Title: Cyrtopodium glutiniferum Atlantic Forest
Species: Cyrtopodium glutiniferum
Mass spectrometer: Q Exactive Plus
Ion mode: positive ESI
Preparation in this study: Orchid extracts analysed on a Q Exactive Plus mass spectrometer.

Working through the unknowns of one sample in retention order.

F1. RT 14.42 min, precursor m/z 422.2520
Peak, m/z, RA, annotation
1, 81.0708, 1, C6H9+
2, 91.0548, 1, C7H7+
3, 93.0705, 1, C7H9+
4, 95.0862, 2, C7H11+
5, 105.0706, 1, C8H9+
6, 109.1020, 1, C8H13+
7, 119.0864, 1, C9H11+
8, 120.0812, 6, C8H10N+
9, 137.0601, 3, C8H9O2+
10, 166.0869, 3, C9H12NO2+
11, 201.0379, 6, C6H10NaO6+
12, 203.0529, 8, C6H12NaO6+
13, 243.1025, 4, 
14, 296.1486, 1, C13H23NNaO5+
15, 332.2211, 3, C18H31NNaO3+
16, 333.2044, 7, C18H30NaO4+
17, 334.2092, 1, 
18, 351.2148, 13, 
19, 352.2185, 3, 
20, 404.2440, 4, C21H35NNaO5+
21, 405.2446, 1, 
22, 422.2527, 100, C21H37NNaO6+ (precursor)
Interpretation: Ion C21H37NNaO6+, likely [M+Na]+ of C21H37NO6; structure open. (p = 0.78)

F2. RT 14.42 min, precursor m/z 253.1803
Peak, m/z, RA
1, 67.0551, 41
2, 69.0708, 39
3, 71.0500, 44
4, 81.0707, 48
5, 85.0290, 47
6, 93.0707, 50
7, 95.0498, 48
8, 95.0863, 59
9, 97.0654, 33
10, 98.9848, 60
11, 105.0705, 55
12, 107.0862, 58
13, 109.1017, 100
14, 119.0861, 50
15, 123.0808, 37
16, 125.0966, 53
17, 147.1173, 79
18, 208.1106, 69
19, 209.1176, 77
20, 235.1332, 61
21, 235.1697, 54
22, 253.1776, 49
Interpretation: Losses from the precursor: H2O to 235.1697. Fragments with one fitting formula: 147.1173 C11H15+, 125.0966 C8H13O+, 123.0808 C8H11O+, 119.0861 C9H11+, 109.1017 C8H13+, 107.0862 C8H11+, 105.0705 C8H9+, 97.0654 C6H9O+, 95.0863 C7H11+, 95.0498 C6H7O+, 93.0707 C7H9+, 85.0290 C4H5O2+, 81.0707 C6H9+. No confident formula. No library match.

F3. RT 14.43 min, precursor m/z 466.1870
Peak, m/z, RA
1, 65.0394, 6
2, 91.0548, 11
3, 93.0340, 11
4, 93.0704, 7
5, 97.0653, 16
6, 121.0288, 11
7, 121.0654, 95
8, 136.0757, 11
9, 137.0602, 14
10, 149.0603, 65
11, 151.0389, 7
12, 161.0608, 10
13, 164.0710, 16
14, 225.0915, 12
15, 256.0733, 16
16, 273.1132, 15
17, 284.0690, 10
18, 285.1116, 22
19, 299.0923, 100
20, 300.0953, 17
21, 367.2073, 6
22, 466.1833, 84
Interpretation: Fragments with one fitting formula: 121.0654 C8H9O+, 97.0653 C6H9O+, 93.0704 C7H9+, 93.0340 C6H5O+, 91.0548 C7H7+, 65.0394 C5H5+. No confident formula. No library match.

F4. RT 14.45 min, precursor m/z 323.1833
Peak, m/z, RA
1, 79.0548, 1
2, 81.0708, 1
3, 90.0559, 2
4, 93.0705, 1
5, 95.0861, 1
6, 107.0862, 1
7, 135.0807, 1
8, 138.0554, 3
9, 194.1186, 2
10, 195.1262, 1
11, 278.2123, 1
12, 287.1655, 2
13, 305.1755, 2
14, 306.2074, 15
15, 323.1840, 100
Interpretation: The ion is C16H28NaO5+. This scan alone may not settle the call.

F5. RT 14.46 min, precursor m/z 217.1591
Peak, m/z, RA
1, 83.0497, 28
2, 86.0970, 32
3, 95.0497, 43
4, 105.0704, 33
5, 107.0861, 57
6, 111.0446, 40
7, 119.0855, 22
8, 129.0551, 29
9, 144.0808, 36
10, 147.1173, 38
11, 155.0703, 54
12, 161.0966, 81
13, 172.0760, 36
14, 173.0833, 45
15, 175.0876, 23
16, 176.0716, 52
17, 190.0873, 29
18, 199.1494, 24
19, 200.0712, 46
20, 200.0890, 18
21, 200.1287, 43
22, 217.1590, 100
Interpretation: Losses from the precursor: H2O to 199.1494, C4H8 to 161.0966. Fragments with one fitting formula: 161.0966 C11H13O+, 147.1173 C11H15+, 107.0861 C8H11+, 105.0704 C8H9+, 95.0497 C6H7O+, 83.0497 C5H7O+. No confident formula. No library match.

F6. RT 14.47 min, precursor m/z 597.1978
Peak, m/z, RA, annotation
1, 65.0395, 9, C5H5+
2, 107.0497, 6, C7H7O+
3, 110.0365, 14, C6H6O2+•
4, 111.0449, 32, C6H7O2+
5, 121.0291, 13, C7H5O2+
6, 125.0603, 22, C7H9O2+
7, 151.0396, 45, C8H7O3+
8, 153.0551, 100, C8H9O3+
9, 250.0628, 8, 
10, 261.0758, 10, 
11, 265.0858, 8, 
12, 283.0980, 18, C17H15O4+
13, 293.0810, 6, 
14, 296.0687, 18, C17H12O5+•
15, 297.0738, 7, 
16, 311.0921, 21, C18H15O5+
17, 339.0874, 71, C19H15O6+
18, 340.0921, 19, 
19, 371.1134, 81, C20H19O7+
20, 372.1166, 22, 
21, 383.1125, 7, 
22, 401.1244, 17, C21H21O8+
Interpretation: Ion formula probably C31H33O12+. (p = 0.82)

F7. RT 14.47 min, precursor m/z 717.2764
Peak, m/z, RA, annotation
1, 81.0341, 5, C5H5O+
2, 103.0549, 11, C8H7+
3, 107.0496, 10, C7H7O+
4, 131.0496, 20, C9H7O+
5, 137.0602, 11, C8H9O2+
6, 148.0521, 4, 
7, 153.0553, 10, C8H9O3+
8, 163.0762, 19, C10H11O2+
9, 165.0553, 5, C9H9O3+
10, 167.0708, 55, C9H11O3+
11, 173.0605, 9, C11H9O2+
12, 181.0502, 100, C9H9O4+
13, 182.0537, 6, 
14, 191.0710, 77, C11H11O3+
15, 205.0863, 5, C12H13O3+
16, 225.0767, 39, C11H13O5+
17, 255.0873, 15, C12H15O6+
18, 399.1452, 13, C22H23O7+
19, 427.1389, 9, 
20, 459.1660, 5, C24H27O9+
21, 491.1936, 33, C25H31O10+
22, 492.1923, 12, 
Interpretation: Ion formula probably C36H45O15+. (p = 0.74)

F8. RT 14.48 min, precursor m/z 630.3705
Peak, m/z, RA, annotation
1, 81.0343, 6, C5H5O+
2, 85.0292, 5, C4H5O2+
3, 95.0863, 8, C7H11+
4, 97.0292, 5, C5H5O2+
5, 107.0498, 26, C7H7O+
6, 109.0292, 4, C6H5O2+
7, 109.1018, 5, C8H13+
8, 121.0290, 100, C7H5O2+
9, 122.0324, 12, 
10, 139.0394, 21, C7H7O3+
11, 225.2218, 5, C15H29O+
12, 265.0714, 11, C13H13O6+
13, 271.2276, 15, C16H31O3+
14, 283.0821, 43, C13H15O7+
15, 284.0854, 12, 
16, 289.2382, 5, C16H33O4+
Interpretation: Ion formula probably C28H56NO14+. This ion alone may not settle the call. (p = 0.63)

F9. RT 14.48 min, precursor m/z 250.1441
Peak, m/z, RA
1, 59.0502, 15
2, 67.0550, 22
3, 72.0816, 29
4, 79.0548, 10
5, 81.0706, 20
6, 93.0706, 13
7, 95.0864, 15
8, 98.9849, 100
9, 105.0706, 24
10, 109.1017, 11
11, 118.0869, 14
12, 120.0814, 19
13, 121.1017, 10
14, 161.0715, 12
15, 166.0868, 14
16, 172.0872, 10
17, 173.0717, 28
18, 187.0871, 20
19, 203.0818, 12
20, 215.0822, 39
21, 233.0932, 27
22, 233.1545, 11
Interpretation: The ion is C14H20NO3+. Much of the strong signal is not assigned to this ion.

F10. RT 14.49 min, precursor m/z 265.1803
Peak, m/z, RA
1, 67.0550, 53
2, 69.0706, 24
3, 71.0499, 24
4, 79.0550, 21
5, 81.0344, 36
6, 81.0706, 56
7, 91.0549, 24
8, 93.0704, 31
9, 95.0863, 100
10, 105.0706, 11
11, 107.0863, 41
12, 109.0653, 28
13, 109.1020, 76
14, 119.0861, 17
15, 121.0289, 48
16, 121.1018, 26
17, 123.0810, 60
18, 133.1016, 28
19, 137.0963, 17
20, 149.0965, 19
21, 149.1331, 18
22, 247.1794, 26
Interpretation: Formula candidates: C16H25O3+ 0.86. Assuming C16H25O3+: main product ions: 149.1331 C11H17+, 149.0965 C10H13O+, 137.0963 C9H13O+, 133.1016 C10H13+, 123.0810 C8H11O+, 121.1018 C9H13+, 121.0289 C7H5O2+, 119.0861 C9H11+, 109.1020 C8H13+, 109.0653 C7H9O+, 107.0863 C8H11+, 105.0706 C8H9+, 95.0863 C7H11+, 93.0704 C7H9+, 91.0549 C7H7+, 81.0706 C6H9+, 81.0344 C5H5O+, 79.0550 C6H7+, 71.0499 C4H7O+, 69.0706 C5H9+, 67.0550 C5H7+. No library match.

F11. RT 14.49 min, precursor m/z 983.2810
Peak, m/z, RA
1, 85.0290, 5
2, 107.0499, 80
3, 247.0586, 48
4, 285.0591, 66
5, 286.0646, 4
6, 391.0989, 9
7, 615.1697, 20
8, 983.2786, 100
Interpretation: Fragments with one fitting formula: 107.0499 C7H7O+, 85.0290 C4H5O2+. No confident formula. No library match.

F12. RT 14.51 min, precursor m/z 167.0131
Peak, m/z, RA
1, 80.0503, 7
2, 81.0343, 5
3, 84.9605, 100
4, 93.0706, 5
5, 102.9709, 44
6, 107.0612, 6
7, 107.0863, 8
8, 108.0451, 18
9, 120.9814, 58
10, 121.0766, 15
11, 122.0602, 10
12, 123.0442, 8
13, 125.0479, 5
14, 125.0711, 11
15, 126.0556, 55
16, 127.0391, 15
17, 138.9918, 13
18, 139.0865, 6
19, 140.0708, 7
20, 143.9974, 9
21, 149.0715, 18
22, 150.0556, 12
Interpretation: Reads as calcium adduct ion (CaC5H7N2O2+). (p = 0.65)

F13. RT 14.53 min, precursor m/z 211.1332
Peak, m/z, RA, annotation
1, 67.0551, 31, C5H7+
2, 69.0707, 20, C5H9+
3, 79.0550, 21, C6H7+
4, 81.0707, 79, C6H9+
5, 91.0550, 50, C7H7+
6, 93.0706, 22, C7H9+
7, 95.0863, 18, C7H11+
8, 97.0655, 23, C6H9O+
9, 98.0608, 11, 
10, 105.0706, 45, C8H9+
11, 107.0862, 15, C8H11+
12, 109.0654, 17, C7H9O+
13, 119.0861, 46, C9H11+
14, 121.1018, 26, C9H13+
15, 123.1174, 35, C9H15+
16, 129.0704, 13, C10H9+
17, 133.1017, 13, C10H13+
18, 147.1173, 100, C11H15+
19, 148.1207, 14, 
20, 157.1015, 27, C12H13+
21, 165.1279, 26, C11H17O+
22, 175.1123, 28, C12H15O+
Interpretation: Tentatively the lipid FA 12:2;O2 (C12H20O4, [M+H-H2O]+). (p = 0.59)

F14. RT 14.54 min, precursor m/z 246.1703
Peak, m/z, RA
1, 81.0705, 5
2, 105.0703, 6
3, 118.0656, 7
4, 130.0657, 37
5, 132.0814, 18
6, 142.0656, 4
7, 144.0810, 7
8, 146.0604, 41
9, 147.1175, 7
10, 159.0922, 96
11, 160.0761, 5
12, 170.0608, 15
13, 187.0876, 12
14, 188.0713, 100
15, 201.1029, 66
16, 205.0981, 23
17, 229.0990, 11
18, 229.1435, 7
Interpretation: Ion formula probably C12H24NO4+. Much of the strong signal is not assigned to this ion.

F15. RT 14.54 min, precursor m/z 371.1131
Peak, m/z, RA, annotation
1, 74.0607, 16, 
2, 81.0706, 34, C6H9+
3, 91.0549, 13, C7H7+
4, 93.0705, 28, C7H9+
5, 95.0860, 32, C7H11+
6, 98.9849, 16, 
7, 102.0557, 26, 
8, 106.0508, 11, 
9, 107.0496, 13, C7H7O+
10, 107.0862, 15, C8H11+
11, 109.0656, 12, C7H9O+
12, 111.0445, 11, C6H7O2+
13, 120.0659, 42, 
14, 137.0598, 29, C8H9O2+
15, 147.0655, 11, C6H11O4+
16, 167.0702, 32, C9H11O3+
17, 189.0546, 12, C11H9O3+
18, 263.0689, 11, 
19, 293.0831, 12, C18H13O4+
20, 323.0937, 48, C19H15O5+
21, 341.1021, 100, 
22, 342.1061, 31, 
Interpretation: Ion formula probably C20H19O7+. (p = 0.84)

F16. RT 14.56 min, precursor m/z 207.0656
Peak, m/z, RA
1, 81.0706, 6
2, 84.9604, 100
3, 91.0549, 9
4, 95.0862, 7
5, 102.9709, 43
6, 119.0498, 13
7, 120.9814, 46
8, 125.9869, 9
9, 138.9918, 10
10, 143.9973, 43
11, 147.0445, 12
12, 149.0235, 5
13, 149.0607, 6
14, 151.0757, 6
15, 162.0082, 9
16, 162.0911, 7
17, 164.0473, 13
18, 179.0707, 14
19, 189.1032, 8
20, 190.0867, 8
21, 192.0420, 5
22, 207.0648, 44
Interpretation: The ion is C11H11O4+. Much of the strong signal is not assigned to this ion.

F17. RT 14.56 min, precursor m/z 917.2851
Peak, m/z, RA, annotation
1, 96.9721, 5, 
2, 137.0602, 20, C8H9O2+
3, 145.0286, 28, C9H5O2+
4, 177.0549, 32, C10H9O3+
5, 247.0580, 8, C11H12NaO5+
6, 269.9301, 6, 
7, 391.0679, 5, C18H15O10+
8, 557.1623, 28, 
9, 570.9305, 7, 
10, 641.8171, 6, 
11, 719.3270, 8, 
12, 917.2874, 100, C45H50NaO19+ (precursor)
Interpretation: Ion C45H50NaO19+, likely [M+Na]+ of C45H50O19; structure open. This ion alone may not settle the call. (p = 0.89)

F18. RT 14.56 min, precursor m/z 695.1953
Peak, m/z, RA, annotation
1, 137.0601, 77, C8H9O2+
2, 138.0635, 4, 
3, 151.0396, 71, C8H7O3+
4, 159.0417, 12, C8H8NaO2+
5, 164.8245, 3, 
6, 247.0587, 53, C11H12NaO5+
7, 248.0616, 5, 
8, 559.1414, 8, 
9, 628.1700, 4, 
10, 695.1977, 100, C33H36NaO15+ (precursor)
Interpretation: Ion C33H36NaO15+, likely [M+Na]+ of C33H36O15; structure open. Class: Tannins. This ion alone may not settle the call. (p = 0.87)

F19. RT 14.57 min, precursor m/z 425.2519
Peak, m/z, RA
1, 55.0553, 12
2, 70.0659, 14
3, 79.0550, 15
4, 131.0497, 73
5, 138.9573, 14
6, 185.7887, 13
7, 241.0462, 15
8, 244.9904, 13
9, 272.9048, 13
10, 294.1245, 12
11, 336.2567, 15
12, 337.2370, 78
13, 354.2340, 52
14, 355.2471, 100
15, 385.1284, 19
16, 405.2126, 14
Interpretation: Fragments with one fitting formula: 79.0550 C6H7+, 70.0659 C4H8N+. No confident formula. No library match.

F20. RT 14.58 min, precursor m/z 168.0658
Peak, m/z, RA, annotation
1, 81.0707, 24, C6H9+
2, 84.9603, 13, 
3, 95.0611, 18, 
4, 95.0862, 12, 
5, 98.0606, 13, C5H8NO+
6, 108.0452, 19, C6H6NO+
7, 109.0287, 13, C6H5O2+
8, 109.0654, 34, C7H9O+
9, 109.0769, 21, 
10, 111.0448, 33, C6H7O2+
11, 122.0611, 15, C7H8NO+
12, 123.0816, 26, 
13, 123.0917, 20, 
14, 125.0602, 13, C7H9O2+
15, 126.0556, 62, C6H8NO2+
16, 127.0394, 39, C6H7O3+
17, 127.0589, 12, 
18, 133.0765, 31, 
19, 140.0713, 18, C7H10NO2+
20, 150.0553, 24, C8H8NO2+
21, 151.0870, 80, 
22, 168.0658, 100, C8H10NO3+ (precursor)
Interpretation: The ion is C8H10NO3+. (p = 1.00)

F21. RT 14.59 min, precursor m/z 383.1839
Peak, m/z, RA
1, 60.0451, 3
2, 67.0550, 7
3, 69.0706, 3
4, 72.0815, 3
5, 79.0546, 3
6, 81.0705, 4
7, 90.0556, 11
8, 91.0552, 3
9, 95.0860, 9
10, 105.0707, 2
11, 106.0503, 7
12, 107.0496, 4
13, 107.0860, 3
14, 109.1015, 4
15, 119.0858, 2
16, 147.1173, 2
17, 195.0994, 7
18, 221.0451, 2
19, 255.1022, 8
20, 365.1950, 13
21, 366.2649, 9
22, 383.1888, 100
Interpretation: Fragments with one fitting formula: 147.1173 C11H15+, 119.0858 C9H11+, 109.1015 C8H13+, 107.0860 C8H11+, 107.0496 C7H7O+, 106.0503 C3H8NO3+, 105.0707 C8H9+, 95.0860 C7H11+, 90.0556 C3H8NO2+, 81.0705 C6H9+, 79.0546 C6H7+, 72.0815 C4H10N+, 69.0706 C5H9+, 67.0550 C5H7+, 60.0451 C2H6NO+. No confident formula. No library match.

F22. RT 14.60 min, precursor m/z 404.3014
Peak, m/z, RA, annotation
1, 67.0551, 15, C5H7+
2, 79.0549, 9, C6H7+
3, 81.0707, 22, C6H9+
4, 90.0557, 73, C3H8NO2+
5, 95.0863, 14, C7H11+
6, 107.0497, 14, C7H7O+
7, 109.1017, 10, C8H13+
8, 121.1017, 9, C9H13+
9, 137.0601, 39, C8H9O2+
10, 151.0394, 54, C8H7O3+
11, 157.0654, 10, C11H9O+
12, 167.0707, 46, C9H11O3+
13, 181.0500, 100, C9H9O4+
14, 203.0706, 24, 
15, 233.0818, 42, 
16, 263.0923, 17, 
17, 357.1330, 13, 
18, 368.2797, 31, 
19, 369.1342, 12, 
20, 369.2823, 8, 
21, 386.2916, 19, C21H40NO5+
22, 387.1449, 49, 
Interpretation: Ion C21H42NO6+, likely [M+H]+ of C21H41NO6; structure open. (p = 0.83)
